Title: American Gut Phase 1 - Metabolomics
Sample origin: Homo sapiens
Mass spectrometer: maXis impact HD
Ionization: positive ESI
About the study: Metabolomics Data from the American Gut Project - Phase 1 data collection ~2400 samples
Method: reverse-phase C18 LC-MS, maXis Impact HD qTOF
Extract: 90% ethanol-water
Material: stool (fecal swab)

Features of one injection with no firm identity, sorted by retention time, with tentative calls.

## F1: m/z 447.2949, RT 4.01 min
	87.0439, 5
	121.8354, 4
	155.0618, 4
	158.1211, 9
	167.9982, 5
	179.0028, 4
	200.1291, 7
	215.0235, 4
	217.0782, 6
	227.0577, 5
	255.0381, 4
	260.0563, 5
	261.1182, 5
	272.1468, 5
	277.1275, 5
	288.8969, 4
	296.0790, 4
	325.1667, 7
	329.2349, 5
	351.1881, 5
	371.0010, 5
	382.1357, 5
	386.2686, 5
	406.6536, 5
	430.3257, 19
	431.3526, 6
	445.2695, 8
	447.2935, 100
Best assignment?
Ion formula probably C21H44NaO8+. This ion alone may not settle the call.

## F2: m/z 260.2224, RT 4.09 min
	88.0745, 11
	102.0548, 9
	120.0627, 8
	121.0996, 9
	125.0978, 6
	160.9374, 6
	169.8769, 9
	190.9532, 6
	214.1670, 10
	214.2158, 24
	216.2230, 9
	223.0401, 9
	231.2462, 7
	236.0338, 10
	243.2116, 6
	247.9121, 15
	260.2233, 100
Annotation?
Ion C14H30NO3+, likely [M+H]+ of C14H29NO3; structure open.

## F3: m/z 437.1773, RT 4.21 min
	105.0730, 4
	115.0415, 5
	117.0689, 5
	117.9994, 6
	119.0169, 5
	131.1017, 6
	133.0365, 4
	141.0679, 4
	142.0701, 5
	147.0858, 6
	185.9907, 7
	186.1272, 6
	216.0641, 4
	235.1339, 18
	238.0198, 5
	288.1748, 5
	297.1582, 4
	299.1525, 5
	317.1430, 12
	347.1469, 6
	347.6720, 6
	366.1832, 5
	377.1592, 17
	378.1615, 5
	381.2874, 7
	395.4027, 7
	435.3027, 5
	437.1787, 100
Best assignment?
Ion formula C20H30NaO9+; adduct and structure open. A better scan would help confirm this.

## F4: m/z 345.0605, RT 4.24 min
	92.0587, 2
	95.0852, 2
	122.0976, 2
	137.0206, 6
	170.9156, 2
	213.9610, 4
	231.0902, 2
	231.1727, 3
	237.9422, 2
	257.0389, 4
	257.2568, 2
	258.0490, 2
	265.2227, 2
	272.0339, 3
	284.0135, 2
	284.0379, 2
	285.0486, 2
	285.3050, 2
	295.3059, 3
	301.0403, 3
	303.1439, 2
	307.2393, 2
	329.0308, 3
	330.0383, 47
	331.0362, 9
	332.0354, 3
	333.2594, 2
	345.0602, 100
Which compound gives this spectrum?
Ion formula probably C17H13O8+.
Structure candidates for C17H12O8 [M+H]+, most likely first: COc1cc2c(=O)oc3c(OC)c(O)cc4c(=O)oc(c1OC)c2c34 0.07 | COc1c(-c2ccc(O)c(O)c2)oc2c3oc(c3O)c(OC)c2c1=O 0.04 | other 0.89
Fragment ions: 345.0602 precursor | 330.0383 C16H10O8+•

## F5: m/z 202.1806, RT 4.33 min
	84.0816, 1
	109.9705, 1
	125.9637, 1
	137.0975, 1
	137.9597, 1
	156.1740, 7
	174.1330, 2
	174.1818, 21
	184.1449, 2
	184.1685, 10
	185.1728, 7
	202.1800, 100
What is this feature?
Ion formula C11H24NO2+; adduct and structure open. A better scan would help confirm this.

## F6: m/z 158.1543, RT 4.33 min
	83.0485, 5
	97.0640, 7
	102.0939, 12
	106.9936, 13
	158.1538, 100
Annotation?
Ion formula probably C9H20NO+.

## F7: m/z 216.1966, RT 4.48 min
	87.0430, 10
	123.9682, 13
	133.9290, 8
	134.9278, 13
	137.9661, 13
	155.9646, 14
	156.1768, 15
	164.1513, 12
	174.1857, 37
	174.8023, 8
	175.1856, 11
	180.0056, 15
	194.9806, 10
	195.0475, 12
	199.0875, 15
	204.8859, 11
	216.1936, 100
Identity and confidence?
Precursor loses C2H2O to 174.1857. By mass alone: 174.1857 C10H24NO+, 87.0430 C4H7O2+.

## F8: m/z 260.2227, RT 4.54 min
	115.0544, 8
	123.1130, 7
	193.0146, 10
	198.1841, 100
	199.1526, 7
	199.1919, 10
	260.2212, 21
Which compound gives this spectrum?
Ion C14H30NO3+, likely [M+H]+ of C14H29NO3; structure open. A better scan would help confirm this.
Structure candidates for C14H29NO3 [M+H]+, most likely first: N-[2-(2-hydroxyethoxy)ethyl]decanamide, CCCCCCCCCC(=O)NCCOCCO 0.12 | N-[2-(2-hydroxyethoxy)ethyl]-N-octylacetamide, CCCCCCCCN(CCOCCO)C(C)=O 0.04 | N-[3-(2-hydroxyethoxy)propyl]nonanamide, CCCCCCCCC(=O)NCCCOCCO 0.04 | other 0.80
Fragment ions: 260.2212 precursor | 198.1841 C12H24NO+ (C2H6O2 lost)

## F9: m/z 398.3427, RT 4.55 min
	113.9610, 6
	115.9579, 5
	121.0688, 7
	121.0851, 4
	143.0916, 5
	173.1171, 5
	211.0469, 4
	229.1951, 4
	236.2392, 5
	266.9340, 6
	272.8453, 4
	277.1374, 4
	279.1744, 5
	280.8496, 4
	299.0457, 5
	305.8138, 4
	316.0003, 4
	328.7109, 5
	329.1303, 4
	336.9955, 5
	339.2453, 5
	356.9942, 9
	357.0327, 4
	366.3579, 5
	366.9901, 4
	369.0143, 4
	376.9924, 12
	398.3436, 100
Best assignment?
Ion formula probably C27H44NO+. A better scan would help confirm this.

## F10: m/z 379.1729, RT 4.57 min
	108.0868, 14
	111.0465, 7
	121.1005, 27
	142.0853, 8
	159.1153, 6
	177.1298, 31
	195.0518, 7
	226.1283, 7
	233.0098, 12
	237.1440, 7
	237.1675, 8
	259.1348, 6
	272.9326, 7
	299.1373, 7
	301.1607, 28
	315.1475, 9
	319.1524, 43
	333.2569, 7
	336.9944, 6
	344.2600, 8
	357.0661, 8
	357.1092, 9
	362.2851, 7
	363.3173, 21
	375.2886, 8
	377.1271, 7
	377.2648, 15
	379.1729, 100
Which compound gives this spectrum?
Ion formula probably C20H27O7+. A better scan would help confirm this.

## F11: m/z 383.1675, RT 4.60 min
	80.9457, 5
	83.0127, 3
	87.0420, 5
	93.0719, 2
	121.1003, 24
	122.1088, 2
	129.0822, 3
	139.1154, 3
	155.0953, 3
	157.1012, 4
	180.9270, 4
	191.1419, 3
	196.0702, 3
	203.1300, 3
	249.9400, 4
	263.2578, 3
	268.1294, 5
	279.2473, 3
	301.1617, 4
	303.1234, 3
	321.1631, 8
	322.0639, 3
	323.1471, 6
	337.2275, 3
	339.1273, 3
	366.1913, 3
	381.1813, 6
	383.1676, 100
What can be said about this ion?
Ion formula probably C17H28NaO8+.

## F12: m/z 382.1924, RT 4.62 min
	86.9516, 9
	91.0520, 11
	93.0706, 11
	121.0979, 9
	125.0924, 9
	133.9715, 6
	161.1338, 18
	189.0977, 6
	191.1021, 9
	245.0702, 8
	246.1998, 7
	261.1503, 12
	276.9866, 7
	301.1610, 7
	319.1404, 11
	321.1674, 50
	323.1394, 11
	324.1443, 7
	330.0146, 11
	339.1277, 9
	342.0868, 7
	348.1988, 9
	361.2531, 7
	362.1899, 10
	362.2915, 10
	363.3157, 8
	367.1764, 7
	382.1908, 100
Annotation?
Ion formula probably C22H25FN3O2+. A better scan would help confirm this.

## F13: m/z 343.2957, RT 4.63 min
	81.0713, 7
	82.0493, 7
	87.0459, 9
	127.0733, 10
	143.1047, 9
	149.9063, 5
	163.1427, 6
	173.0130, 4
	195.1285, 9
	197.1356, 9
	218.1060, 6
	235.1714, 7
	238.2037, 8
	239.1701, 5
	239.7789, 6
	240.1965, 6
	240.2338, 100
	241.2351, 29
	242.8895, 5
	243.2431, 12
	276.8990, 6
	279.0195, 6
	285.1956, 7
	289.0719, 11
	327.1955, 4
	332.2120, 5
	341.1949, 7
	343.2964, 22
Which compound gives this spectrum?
Ion formula probably C19H39N2O3+.

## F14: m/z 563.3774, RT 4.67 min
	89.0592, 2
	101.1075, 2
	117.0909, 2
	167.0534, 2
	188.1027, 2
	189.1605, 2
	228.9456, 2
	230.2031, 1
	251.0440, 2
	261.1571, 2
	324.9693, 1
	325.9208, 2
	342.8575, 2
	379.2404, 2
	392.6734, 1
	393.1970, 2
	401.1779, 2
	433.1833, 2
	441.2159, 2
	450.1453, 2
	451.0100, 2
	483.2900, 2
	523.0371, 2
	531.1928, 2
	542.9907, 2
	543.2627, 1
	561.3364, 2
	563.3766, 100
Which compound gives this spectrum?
Ion formula C27H56NaO10+; adduct and structure open. This ion alone may not settle the call.

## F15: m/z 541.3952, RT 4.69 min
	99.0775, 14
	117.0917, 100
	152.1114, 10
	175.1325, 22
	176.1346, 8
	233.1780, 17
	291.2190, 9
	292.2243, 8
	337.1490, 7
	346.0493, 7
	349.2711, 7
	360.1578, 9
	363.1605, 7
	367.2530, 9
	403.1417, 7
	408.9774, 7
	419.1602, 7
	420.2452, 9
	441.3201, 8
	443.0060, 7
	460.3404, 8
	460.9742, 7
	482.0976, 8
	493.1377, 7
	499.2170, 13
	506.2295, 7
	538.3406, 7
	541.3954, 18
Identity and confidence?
Likely PPG (9), CC(O)COC(C)COC(C)COC(C)COC(C)COC(C)COC(C)COC(C)COC(C)CO (C27H56O10, [M+H]+). Class: Organooxygen compounds.
Structure candidates for C27H56O10 [M+H]+, most likely first: PPG (9), CC(O)COC(C)COC(C)COC(C)COC(C)COC(C)COC(C)COC(C)COC(C)CO 0.83 | other 0.17
Fragment ions: 541.3954 precursor | 441.3201 C25H45O6+ (C2H12O4 lost) | 175.1325 C9H19O3+ | 117.0917 C6H13O2+

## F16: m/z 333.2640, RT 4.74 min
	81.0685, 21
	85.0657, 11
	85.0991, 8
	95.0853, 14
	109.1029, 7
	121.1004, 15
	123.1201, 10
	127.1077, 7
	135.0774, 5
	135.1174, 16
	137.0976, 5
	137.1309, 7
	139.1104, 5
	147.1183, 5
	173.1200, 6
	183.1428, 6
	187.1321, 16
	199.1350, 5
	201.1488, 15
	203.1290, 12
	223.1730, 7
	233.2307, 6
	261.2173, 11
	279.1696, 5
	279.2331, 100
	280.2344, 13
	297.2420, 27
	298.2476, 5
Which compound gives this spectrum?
Ion formula C18H37O5+; adduct and structure open. A better scan would help confirm this.

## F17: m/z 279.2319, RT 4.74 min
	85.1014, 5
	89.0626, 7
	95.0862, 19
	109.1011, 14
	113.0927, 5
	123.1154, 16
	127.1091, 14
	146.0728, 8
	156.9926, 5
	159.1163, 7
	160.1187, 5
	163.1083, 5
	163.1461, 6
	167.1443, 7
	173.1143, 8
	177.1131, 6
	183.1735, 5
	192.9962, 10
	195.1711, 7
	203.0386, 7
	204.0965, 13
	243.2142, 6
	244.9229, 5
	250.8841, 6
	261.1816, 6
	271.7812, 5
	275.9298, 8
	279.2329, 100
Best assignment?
Ion formula probably C18H31O2+.

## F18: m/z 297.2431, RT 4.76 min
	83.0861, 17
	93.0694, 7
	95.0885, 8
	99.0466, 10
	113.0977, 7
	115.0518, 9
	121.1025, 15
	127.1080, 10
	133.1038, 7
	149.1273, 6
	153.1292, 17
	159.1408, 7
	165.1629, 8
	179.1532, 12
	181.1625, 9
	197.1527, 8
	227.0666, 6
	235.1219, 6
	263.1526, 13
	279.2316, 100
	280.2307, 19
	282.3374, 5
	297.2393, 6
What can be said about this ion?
Ion C18H33O3+, likely [M+H]+ of C18H32O3; structure open.
Fragment ions: 297.2393 precursor | 279.2316 C18H31O2+ (H2O lost) | 197.1527 C12H21O2+ (C6H12O lost) | 165.1629 C12H21+ (C6H12O3 lost) | 93.0694 C7H9+ | 83.0861 C6H11+

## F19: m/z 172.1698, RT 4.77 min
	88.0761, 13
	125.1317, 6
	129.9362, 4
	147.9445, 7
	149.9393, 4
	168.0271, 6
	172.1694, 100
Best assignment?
Ion C10H22NO+, likely [M+H]+ of C10H21NO; structure open.
